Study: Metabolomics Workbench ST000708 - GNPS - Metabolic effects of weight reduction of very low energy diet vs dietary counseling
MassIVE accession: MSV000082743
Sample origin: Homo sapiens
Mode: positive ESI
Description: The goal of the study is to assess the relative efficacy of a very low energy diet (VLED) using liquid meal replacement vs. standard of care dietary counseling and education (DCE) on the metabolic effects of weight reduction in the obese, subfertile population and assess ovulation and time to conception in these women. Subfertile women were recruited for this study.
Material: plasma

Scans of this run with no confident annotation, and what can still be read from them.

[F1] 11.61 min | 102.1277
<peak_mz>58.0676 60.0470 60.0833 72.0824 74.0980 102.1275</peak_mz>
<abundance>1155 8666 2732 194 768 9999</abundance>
Best ion formula, uncertain: C6H16N+. Some main peaks are unassigned, so the spectrum may be mixed.

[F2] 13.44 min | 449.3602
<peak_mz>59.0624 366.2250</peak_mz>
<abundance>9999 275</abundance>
Best ion formula, uncertain: C26H50NaO4+. Another ion of the same compound would help confirm this.

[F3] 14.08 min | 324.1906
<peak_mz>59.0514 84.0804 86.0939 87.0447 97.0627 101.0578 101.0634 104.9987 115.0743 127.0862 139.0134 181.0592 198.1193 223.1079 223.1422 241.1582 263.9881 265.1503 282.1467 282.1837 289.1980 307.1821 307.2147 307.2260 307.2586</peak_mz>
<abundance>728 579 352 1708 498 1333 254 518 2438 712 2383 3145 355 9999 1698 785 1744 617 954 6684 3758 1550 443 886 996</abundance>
By mass alone: 87.0447 C4H7O2+, 84.0804 C5H10N+.
